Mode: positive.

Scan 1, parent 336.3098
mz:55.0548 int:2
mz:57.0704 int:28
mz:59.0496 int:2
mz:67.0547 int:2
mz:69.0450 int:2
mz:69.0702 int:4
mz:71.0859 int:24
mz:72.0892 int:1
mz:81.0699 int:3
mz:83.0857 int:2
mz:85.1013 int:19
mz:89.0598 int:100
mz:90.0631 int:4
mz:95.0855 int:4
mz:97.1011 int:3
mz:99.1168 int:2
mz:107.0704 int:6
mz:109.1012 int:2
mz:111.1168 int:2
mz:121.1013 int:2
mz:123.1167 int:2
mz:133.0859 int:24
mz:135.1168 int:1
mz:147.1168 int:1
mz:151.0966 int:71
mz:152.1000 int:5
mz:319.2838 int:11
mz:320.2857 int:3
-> Likely Triethylene Glycol Monododecyl Ether, CCCCCCCCCCCCOCCOCCOCCO or a close isomer (C18H38O4, [M+NH4]+). Likely class: Organooxygen compounds. Confidence 0.79. Observed at 5.5 min.
Annotated peaks: 57.0704 C4H9+; 71.0859 C5H11+; 85.1013 C6H13+; 95.0855 C7H11+; 107.0704 C4H11O3+; 151.0966 C6H15O4+; 319.2838 C18H39O4+ (loss of NH3)
Candidates for C18H38O4 [M+NH4]+, with the chance of each: 0.79 Triethylene Glycol Monododecyl Ether, CCCCCCCCCCCCOCCOCCOCCO; 0.03 2-[2-[2-(10-methylundecoxy)ethoxy]ethoxy]ethanol, CC(C)CCCCCCCCCOCCOCCOCCO; 0.18 something else

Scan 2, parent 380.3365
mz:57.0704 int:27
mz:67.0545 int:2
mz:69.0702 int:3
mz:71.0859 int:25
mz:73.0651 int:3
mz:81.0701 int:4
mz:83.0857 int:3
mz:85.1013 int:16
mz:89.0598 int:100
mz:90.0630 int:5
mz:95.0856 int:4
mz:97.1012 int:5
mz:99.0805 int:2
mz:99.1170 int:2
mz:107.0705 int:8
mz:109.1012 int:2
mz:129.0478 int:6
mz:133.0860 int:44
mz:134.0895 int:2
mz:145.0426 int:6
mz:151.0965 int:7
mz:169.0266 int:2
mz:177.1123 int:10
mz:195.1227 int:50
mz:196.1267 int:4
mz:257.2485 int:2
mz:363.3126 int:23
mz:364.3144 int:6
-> Likely 3,6,9,12-Tetraoxatetracosan-1-ol, CCCCCCCCCCCCOCCOCCOCCOCCO or a close isomer (C20H42O5, [M+NH4]+). Likely class: Organooxygen compounds. Confidence 0.79. Observed at 5.5 min.
Annotated peaks: 57.0704 C4H9+; 71.0859 C5H11+; 85.1013 C6H13+; 97.1012 C7H13+; 107.0705 C4H11O3+; 151.0965 C6H15O4+; 195.1227 C8H19O5+; 363.3126 C20H43O5+ (loss of NH3)
Candidates for C20H42O5 [M+NH4]+, with the chance of each: 0.79 3,6,9,12-Tetraoxatetracosan-1-ol, CCCCCCCCCCCCOCCOCCOCCOCCO; 0.05 2-[2-[2-[2-(5-methylundecoxy)ethoxy]ethoxy]ethoxy]ethanol, CCCCCCC(C)CCCCOCCOCCOCCOCCO; 0.16 something else

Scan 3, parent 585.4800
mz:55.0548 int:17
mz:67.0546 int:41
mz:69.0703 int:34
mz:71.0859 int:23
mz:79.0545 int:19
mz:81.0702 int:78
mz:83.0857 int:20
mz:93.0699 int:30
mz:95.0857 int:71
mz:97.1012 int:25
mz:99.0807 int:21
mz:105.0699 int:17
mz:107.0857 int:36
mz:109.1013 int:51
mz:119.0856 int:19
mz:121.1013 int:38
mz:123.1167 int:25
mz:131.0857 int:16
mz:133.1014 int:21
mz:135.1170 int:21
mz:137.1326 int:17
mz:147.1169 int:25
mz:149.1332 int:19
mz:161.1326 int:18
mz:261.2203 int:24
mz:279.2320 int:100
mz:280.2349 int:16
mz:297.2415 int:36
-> Small ions: 161.1326 C12H17+, 149.1332 C11H17+, 147.1169 C11H15+, 137.1326 C10H17+, 135.1170 C10H15+, 133.1014 C10H13+, 131.0857 C10H11+, 123.1167 C9H15+, 119.0856 C9H11+, 109.1013 C8H13+, 107.0857 C8H11+, 105.0699 C8H9+, 97.1012 C7H13+, 95.0857 C7H11+, 93.0699 C7H9+, 83.0857 C6H11+, 81.0702 C6H9+, 79.0545 C6H7+, 71.0859 C5H11+, 69.0703 C5H9+, 67.0546 C5H7+, 55.0548 C4H7+. Observed at 5.4 min.

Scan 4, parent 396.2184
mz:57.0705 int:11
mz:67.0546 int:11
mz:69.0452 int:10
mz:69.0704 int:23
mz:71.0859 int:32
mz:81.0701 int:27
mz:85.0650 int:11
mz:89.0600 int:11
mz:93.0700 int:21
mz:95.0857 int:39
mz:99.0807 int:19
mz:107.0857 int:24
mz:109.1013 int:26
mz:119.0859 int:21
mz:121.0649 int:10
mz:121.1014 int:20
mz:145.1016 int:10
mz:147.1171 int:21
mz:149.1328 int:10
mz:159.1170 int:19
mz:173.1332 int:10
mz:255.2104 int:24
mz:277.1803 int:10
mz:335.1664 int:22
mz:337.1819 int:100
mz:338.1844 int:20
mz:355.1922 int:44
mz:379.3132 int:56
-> Small ions: 173.1332 C13H17+, 159.1170 C12H15+, 149.1328 C11H17+, 147.1171 C11H15+, 145.1016 C11H13+, 119.0859 C9H11+, 109.1013 C8H13+, 107.0857 C8H11+, 95.0857 C7H11+, 93.0700 C7H9+, 89.0600 C4H9O2+, 81.0701 C6H9+, 71.0859 C5H11+, 69.0704 C5H9+, 69.0452 C3H5N2+, 67.0546 C5H7+, 57.0705 C4H9+. Observed at 5.4 min.

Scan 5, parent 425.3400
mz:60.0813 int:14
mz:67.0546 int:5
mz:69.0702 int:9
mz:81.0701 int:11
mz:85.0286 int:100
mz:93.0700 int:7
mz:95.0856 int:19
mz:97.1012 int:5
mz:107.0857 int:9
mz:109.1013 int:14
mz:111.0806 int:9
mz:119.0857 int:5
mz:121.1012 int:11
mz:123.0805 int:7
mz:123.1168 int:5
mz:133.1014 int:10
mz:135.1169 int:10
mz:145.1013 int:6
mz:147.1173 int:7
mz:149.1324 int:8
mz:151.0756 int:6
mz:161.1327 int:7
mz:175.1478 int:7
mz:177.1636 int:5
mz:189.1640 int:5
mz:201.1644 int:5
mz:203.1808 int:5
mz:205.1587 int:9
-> Tentative composition C29H45O2+. Confidence 0.70. Observed at 5.4 min.
Annotated peaks: 67.0546 C5H7+; 69.0702 C5H9+; 81.0701 C6H9+; 85.0286 C4H5O2+; 93.0700 C7H9+; 95.0856 C7H11+; 97.1012 C7H13+; 107.0857 C8H11+; 109.1013 C8H13+; 111.0806 C7H11O+; 119.0857 C9H11+; 123.0805 C8H11O+; 123.1168 C9H15+; 133.1014 C10H13+; 135.1169 C10H15+; 145.1013 C11H13+; 147.1173 C11H15+; 149.1324 C11H17+; 151.0756 C9H11O2+; 161.1327 C12H17+; 175.1478 C13H19+; 177.1636 C13H21+; 189.1640 C14H21+; 201.1644 C15H21+; 203.1808 C15H23+; 205.1587 C14H21O+

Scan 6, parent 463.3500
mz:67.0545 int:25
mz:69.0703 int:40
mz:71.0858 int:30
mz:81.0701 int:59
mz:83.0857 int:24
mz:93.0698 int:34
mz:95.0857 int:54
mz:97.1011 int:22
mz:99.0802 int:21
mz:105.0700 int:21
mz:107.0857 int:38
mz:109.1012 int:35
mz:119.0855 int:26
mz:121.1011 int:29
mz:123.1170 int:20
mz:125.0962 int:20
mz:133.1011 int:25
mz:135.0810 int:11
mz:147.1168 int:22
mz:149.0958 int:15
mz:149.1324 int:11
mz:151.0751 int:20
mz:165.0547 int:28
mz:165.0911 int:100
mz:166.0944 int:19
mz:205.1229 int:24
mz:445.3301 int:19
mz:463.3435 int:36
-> Tentative formulas, best first: C27H47N2O4+ (100% of fragment height). Small ions: 149.1324 C11H17+, 147.1168 C11H15+, 135.0810 C9H11O+, 133.1011 C10H13+, 123.1170 C9H15+, 119.0855 C9H11+, 109.1012 C8H13+, 107.0857 C8H11+, 105.0700 C8H9+, 97.1011 C7H13+, 95.0857 C7H11+, 93.0698 C7H9+, 83.0857 C6H11+, 81.0701 C6H9+, 71.0858 C5H11+, 69.0703 C5H9+, 67.0545 C5H7+. Observed at 5.4 min.

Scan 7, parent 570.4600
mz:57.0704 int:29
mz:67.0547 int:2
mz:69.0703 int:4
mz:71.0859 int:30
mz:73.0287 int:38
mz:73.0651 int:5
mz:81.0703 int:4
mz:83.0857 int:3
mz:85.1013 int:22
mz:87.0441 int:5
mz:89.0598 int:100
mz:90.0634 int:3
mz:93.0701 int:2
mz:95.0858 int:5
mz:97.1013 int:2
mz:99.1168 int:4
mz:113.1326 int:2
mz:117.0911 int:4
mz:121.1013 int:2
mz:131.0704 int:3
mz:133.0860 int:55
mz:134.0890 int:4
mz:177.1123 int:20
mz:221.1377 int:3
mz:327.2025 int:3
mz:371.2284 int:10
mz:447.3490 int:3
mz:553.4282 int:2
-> Tentatively CCCCCCCCCCCCCOCCOCCOCCOCCOCCOCCOCCOCCO or a related isomer (C29H60O9, [M+NH4]+). Confidence 0.53. Observed at 5.5 min.
Annotated peaks: 57.0704 C4H9+; 69.0703 C5H9+; 71.0859 C5H11+; 73.0287 C3H5O2+; 73.0651 C4H9O+; 81.0703 C6H9+; 85.1013 C6H13+; 87.0441 C4H7O2+; 89.0598 C4H9O2+; 95.0858 C7H11+; 117.0911 C6H13O2+; 133.0860 C6H13O3+; 177.1123 C8H17O4+; 371.2284 C16H35O9+
Candidates for C29H60O9 [M+NH4]+, with the chance of each: 0.53 CCCCCCCCCCCCCOCCOCCOCCOCCOCCOCCOCCOCCO; 0.05 CC(C)CCCCCCCCCCOCCOCCOCCOCCOCCOCCOCCOCCO; 0.04 CCCCCCCCCCCC(C)OCCOCCOCCOCCOCCOCCOCCOCCO; 0.38 something else

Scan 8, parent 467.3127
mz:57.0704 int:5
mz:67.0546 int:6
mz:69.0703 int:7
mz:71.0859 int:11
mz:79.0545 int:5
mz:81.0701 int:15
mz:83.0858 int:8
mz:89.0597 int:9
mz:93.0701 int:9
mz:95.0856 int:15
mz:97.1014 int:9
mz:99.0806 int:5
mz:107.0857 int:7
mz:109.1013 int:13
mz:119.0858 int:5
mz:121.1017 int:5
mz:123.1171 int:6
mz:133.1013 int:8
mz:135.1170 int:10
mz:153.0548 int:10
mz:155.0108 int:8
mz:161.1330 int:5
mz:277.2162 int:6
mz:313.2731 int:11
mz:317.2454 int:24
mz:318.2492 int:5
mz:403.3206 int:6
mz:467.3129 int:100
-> Tentative composition C30H43O4+. A better scan would help confirm this. Confidence 0.60. Observed at 5.4 min.
Annotated peaks: 57.0704 C4H9+; 67.0546 C5H7+; 69.0703 C5H9+; 71.0859 C5H11+; 79.0545 C6H7+; 81.0701 C6H9+; 83.0858 C6H11+; 93.0701 C7H9+; 95.0856 C7H11+; 97.1014 C7H13+; 99.0806 C6H11O+; 107.0857 C8H11+; 109.1013 C8H13+; 119.0858 C9H11+; 123.1171 C9H15+; 133.1013 C10H13+; 135.1170 C10H15+; 153.0548 C8H9O3+; 161.1330 C12H17+; 277.2162 C18H29O2+; 313.2731 C19H37O3+; 317.2454 C21H33O2+; 467.3129 C30H43O4+ precursor

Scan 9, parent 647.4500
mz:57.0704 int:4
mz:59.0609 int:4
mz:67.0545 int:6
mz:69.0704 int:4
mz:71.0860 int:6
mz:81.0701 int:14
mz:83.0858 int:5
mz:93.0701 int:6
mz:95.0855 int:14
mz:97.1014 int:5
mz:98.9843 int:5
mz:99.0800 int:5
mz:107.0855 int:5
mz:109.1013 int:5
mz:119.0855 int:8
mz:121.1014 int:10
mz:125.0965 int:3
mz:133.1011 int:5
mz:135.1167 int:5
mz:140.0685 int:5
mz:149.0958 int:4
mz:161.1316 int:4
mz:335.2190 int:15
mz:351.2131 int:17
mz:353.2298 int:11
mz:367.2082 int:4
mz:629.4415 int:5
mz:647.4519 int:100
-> Tentative composition C36H64NaO8+. A better scan would help confirm this. Confidence 0.87. Observed at 5.5 min.
Annotated peaks: 57.0704 C4H9+; 67.0545 C5H7+; 69.0704 C5H9+; 71.0860 C5H11+; 81.0701 C6H9+; 83.0858 C6H11+; 93.0701 C7H9+; 95.0855 C7H11+; 97.1014 C7H13+; 99.0800 C6H11O+; 107.0855 C8H11+; 109.1013 C8H13+; 119.0855 C9H11+; 125.0965 C8H13O+; 133.1011 C10H13+; 135.1167 C10H15+; 149.0958 C10H13O+; 161.1316 C12H17+; 335.2190 C18H32NaO4+; 353.2298 C18H34NaO5+; 367.2082 C18H32NaO6+; 629.4415 C36H62NaO7+ (loss of H2O); 647.4519 C36H64NaO8+ precursor

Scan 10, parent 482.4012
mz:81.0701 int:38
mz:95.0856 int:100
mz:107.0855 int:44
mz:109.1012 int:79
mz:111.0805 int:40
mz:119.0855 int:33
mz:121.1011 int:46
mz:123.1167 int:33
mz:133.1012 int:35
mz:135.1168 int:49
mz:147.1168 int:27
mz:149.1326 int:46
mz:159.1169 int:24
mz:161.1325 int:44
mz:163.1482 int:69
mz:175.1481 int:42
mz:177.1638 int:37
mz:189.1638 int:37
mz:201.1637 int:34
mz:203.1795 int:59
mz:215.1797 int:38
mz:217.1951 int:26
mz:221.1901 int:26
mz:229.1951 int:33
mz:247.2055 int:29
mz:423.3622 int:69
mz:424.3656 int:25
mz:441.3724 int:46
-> Tentative composition C25H56NO7+. A better scan would help confirm this. Confidence 0.88. Observed at 5.5 min.
Annotated peaks: 81.0701 C6H9+; 95.0856 C7H11+; 107.0855 C8H11+; 109.1012 C8H13+; 111.0805 C7H11O+; 119.0855 C9H11+; 123.1167 C9H15+; 133.1012 C10H13+; 135.1168 C10H15+; 147.1168 C11H15+; 149.1326 C11H17+; 159.1169 C12H15+; 161.1325 C12H17+; 163.1482 C12H19+; 175.1481 C13H19+; 177.1638 C13H21+; 189.1638 C14H21+; 201.1637 C15H21+; 203.1795 C15H23+; 215.1797 C16H23+; 217.1951 C16H25+; 221.1901 C15H25O+; 229.1951 C17H25+; 247.2055 C17H27O+

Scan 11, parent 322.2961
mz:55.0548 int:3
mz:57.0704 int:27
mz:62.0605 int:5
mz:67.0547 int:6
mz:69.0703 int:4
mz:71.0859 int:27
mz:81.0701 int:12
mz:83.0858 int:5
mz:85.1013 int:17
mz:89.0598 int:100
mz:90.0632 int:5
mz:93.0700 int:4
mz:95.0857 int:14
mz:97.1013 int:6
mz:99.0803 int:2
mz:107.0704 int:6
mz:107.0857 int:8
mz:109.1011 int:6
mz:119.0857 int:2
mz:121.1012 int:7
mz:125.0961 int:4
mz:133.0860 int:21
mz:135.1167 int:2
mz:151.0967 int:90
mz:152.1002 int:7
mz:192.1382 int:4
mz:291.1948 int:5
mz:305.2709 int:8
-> Tentatively 2-[2-(2-undecoxyethoxy)ethoxy]ethanol, CCCCCCCCCCCOCCOCCOCCO or a related isomer (C17H36O4, [M+NH4]+). Confidence 0.70. Observed at 5.4 min.
Annotated peaks: 57.0704 C4H9+; 67.0547 C5H7+; 69.0703 C5H9+; 71.0859 C5H11+; 81.0701 C6H9+; 83.0858 C6H11+; 85.1013 C6H13+; 93.0700 C7H9+; 95.0857 C7H11+; 97.1013 C7H13+; 107.0704 C4H11O3+; 107.0857 C8H11+; 109.1011 C8H13+; 151.0967 C6H15O4+; 305.2709 C17H37O4+ (loss of NH3)
Candidates for C17H36O4 [M+NH4]+, with the chance of each: 0.70 2-[2-(2-undecoxyethoxy)ethoxy]ethanol, CCCCCCCCCCCOCCOCCOCCO; 0.30 something else

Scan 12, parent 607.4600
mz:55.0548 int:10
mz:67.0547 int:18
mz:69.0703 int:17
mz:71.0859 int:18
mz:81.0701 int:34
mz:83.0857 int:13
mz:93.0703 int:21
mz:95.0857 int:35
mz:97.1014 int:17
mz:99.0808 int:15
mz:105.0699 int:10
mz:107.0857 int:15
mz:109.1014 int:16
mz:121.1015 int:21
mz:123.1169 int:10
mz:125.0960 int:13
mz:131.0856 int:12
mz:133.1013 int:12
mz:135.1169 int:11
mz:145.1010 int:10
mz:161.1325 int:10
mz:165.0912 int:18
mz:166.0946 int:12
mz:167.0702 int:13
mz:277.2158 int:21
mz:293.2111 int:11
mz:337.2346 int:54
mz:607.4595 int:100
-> Tentative composition C36H63O7+. This ion alone may not settle the call. Confidence 0.88. Observed at 5.4 min.
Annotated peaks: 55.0548 C4H7+; 67.0547 C5H7+; 69.0703 C5H9+; 71.0859 C5H11+; 81.0701 C6H9+; 83.0857 C6H11+; 93.0703 C7H9+; 95.0857 C7H11+; 97.1014 C7H13+; 99.0808 C6H11O+; 105.0699 C8H9+; 107.0857 C8H11+; 109.1014 C8H13+; 123.1169 C9H15+; 125.0960 C8H13O+; 131.0856 C10H11+; 133.1013 C10H13+; 135.1169 C10H15+; 145.1010 C11H13+; 161.1325 C12H17+; 165.0912 C10H13O2+; 167.0702 C9H11O3+; 277.2158 C18H29O2+; 293.2111 C18H29O3+; 607.4595 C36H63O7+ precursor

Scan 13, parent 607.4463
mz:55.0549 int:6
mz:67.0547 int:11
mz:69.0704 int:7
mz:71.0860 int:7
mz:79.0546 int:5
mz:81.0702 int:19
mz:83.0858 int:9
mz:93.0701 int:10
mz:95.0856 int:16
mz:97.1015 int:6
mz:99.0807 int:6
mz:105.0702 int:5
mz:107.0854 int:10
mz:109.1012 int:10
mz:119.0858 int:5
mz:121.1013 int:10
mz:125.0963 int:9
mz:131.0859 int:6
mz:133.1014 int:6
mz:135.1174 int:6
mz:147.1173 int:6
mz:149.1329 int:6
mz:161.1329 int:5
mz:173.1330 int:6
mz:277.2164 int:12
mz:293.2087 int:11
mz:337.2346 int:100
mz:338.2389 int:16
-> Small ions: 173.1330 C13H17+, 149.1329 C11H17+, 147.1173 C11H15+, 135.1174 C10H15+, 133.1014 C10H13+, 131.0859 C10H11+, 119.0858 C9H11+, 109.1012 C8H13+, 107.0854 C8H11+, 97.1015 C7H13+, 95.0856 C7H11+, 93.0701 C7H9+, 83.0858 C6H11+, 81.0702 C6H9+, 79.0546 C6H7+, 71.0860 C5H11+, 69.0704 C5H9+, 67.0547 C5H7+, 55.0549 C4H7+. Observed at 5.4 min.

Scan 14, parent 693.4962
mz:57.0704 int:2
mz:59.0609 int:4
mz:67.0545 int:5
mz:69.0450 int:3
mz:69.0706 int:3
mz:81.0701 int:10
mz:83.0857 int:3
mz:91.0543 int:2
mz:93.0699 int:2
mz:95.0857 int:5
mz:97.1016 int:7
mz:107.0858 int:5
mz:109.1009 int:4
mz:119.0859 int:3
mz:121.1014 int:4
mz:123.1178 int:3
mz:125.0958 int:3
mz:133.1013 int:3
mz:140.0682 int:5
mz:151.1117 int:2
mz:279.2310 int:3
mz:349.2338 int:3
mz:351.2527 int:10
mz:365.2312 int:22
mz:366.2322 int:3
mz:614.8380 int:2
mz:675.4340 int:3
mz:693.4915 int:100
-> Small ions: 133.1013 C10H13+, 123.1178 C9H15+, 119.0859 C9H11+, 109.1009 C8H13+, 107.0858 C8H11+, 97.1016 C7H13+, 95.0857 C7H11+, 93.0699 C7H9+, 91.0543 C7H7+, 83.0857 C6H11+, 81.0701 C6H9+, 69.0706 C5H9+, 69.0450 C3H5N2+, 67.0545 C5H7+, 59.0609 C2H7N2+, 57.0704 C4H9+. Observed at 5.5 min.

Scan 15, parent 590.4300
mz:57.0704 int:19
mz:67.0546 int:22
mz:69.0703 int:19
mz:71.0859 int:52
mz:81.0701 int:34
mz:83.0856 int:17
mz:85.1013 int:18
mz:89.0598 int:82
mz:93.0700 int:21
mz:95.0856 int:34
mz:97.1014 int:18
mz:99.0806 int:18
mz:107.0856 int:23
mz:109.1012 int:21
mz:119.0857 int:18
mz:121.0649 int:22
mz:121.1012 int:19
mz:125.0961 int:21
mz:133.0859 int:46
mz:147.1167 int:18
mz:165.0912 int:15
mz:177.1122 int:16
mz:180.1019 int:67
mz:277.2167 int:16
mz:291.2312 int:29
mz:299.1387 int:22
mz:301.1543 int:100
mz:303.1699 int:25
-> Tentative composition C31H60NO9+. A better scan would help confirm this. Confidence 0.58. Observed at 5.4 min.
Annotated peaks: 57.0704 C4H9+; 67.0546 C5H7+; 69.0703 C5H9+; 71.0859 C5H11+; 81.0701 C6H9+; 83.0856 C6H11+; 85.1013 C6H13+; 93.0700 C7H9+; 95.0856 C7H11+; 97.1014 C7H13+; 99.0806 C6H11O+; 107.0856 C8H11+; 109.1012 C8H13+; 119.0857 C9H11+; 121.0649 C8H9O+; 125.0961 C8H13O+; 147.1167 C11H15+; 165.0912 C10H13O2+; 180.1019 C10H14NO2+; 277.2167 C18H29O2+; 291.2312 C19H31O2+

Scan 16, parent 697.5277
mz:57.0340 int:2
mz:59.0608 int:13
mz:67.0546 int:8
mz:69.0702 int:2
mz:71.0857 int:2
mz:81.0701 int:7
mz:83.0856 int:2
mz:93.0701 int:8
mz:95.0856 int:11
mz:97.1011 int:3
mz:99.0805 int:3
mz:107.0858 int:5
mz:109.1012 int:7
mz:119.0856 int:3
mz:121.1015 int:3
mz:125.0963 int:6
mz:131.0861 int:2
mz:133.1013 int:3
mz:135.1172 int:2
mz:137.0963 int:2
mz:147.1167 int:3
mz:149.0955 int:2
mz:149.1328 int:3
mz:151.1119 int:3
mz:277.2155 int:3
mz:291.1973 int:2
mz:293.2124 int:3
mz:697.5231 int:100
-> Tentative formulas, best first: C39H74N2O6P+ (100% of fragment height). Small ions: 149.1328 C11H17+, 147.1167 C11H15+, 135.1172 C10H15+, 133.1013 C10H13+, 131.0861 C10H11+, 119.0856 C9H11+, 109.1012 C8H13+, 107.0858 C8H11+, 97.1011 C7H13+, 95.0856 C7H11+, 93.0701 C7H9+, 83.0856 C6H11+, 81.0701 C6H9+, 71.0857 C5H11+, 69.0702 C5H9+, 67.0546 C5H7+, 59.0608 C2H7N2+, 57.0340 C3H5O+. Observed at 5.4 min.

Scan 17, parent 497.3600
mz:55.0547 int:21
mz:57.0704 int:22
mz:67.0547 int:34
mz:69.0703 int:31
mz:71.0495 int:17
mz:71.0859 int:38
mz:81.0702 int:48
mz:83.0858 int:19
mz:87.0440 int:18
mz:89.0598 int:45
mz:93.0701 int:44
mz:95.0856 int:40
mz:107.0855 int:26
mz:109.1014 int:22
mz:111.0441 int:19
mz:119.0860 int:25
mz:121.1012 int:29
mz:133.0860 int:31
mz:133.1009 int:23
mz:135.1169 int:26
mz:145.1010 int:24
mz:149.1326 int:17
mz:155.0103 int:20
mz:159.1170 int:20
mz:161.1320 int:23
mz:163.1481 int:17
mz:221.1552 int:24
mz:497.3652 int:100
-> Tentative composition C32H49O4+. Confidence 0.51. Observed at 5.4 min.
Annotated peaks: 55.0547 C4H7+; 57.0704 C4H9+; 67.0547 C5H7+; 69.0703 C5H9+; 71.0495 C4H7O+; 71.0859 C5H11+; 81.0702 C6H9+; 83.0858 C6H11+; 87.0440 C4H7O2+; 93.0701 C7H9+; 95.0856 C7H11+; 107.0855 C8H11+; 109.1014 C8H13+; 111.0441 C6H7O2+; 119.0860 C9H11+; 133.1009 C10H13+; 135.1169 C10H15+; 145.1010 C11H13+; 149.1326 C11H17+; 159.1170 C12H15+; 161.1320 C12H17+; 163.1481 C12H19+; 221.1552 C14H21O2+; 497.3652 C32H49O4+ precursor

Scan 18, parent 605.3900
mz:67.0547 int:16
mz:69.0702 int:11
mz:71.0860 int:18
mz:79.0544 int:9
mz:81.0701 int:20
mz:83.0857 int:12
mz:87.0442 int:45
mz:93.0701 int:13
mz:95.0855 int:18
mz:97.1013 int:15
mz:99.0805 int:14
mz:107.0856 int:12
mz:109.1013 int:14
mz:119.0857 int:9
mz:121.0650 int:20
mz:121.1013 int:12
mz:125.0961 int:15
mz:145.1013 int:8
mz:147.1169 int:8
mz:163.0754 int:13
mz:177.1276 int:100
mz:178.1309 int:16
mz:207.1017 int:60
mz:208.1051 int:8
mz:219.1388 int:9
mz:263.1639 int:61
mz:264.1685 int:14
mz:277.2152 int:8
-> Tentative formulas, best first: C31H57O11+ (92% of fragment height). Small ions: 147.1169 C11H15+, 145.1013 C11H13+, 119.0857 C9H11+, 109.1013 C8H13+, 107.0856 C8H11+, 97.1013 C7H13+, 95.0855 C7H11+, 93.0701 C7H9+, 87.0442 C4H7O2+, 83.0857 C6H11+, 81.0701 C6H9+, 79.0544 C6H7+, 71.0860 C5H11+, 69.0702 C5H9+, 67.0547 C5H7+. Observed at 5.4 min.

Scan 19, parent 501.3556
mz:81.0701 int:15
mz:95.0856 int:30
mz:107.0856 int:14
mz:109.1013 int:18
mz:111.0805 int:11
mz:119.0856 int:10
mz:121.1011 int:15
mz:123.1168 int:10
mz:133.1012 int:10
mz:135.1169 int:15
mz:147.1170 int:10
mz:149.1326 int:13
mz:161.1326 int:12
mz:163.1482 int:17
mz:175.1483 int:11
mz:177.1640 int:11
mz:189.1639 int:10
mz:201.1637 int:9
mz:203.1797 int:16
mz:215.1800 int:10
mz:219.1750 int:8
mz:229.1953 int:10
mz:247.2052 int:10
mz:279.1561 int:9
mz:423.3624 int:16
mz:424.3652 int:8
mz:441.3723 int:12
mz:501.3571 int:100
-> Tentative composition C29H50NaO5+. Confidence 0.50. Observed at 5.5 min.
Annotated peaks: 81.0701 C6H9+; 95.0856 C7H11+; 107.0856 C8H11+; 109.1013 C8H13+; 111.0805 C7H11O+; 119.0856 C9H11+; 123.1168 C9H15+; 133.1012 C10H13+; 135.1169 C10H15+; 147.1170 C11H15+; 149.1326 C11H17+; 161.1326 C12H17+; 163.1482 C12H19+; 175.1483 C13H19+; 177.1640 C13H21+; 189.1639 C14H21+; 201.1637 C15H21+; 203.1797 C15H23+; 215.1800 C16H23+; 219.1750 C15H23O+; 229.1953 C17H25+; 247.2052 C17H27O+; 279.1561 C14H24NaO4+; 423.3624 C28H48NaO+ (loss of CH2O4); 501.3571 C29H50NaO5+ precursor

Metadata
Sample origin: Mus musculus
Mass spectrometer: Q Exactive
Preparation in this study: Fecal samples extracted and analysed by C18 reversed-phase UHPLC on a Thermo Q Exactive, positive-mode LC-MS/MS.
Latitude and longitude as deposited: 42.06 N, 87.67 W
Treatment: sleep disruption
Material: feces
Medium: regular chow diet
Time: before sleep disruption
Method: C18 RP UHPLC, Q Exactive, positive mode
Strain: C57BL/6N
Study: ONR MouseStudy
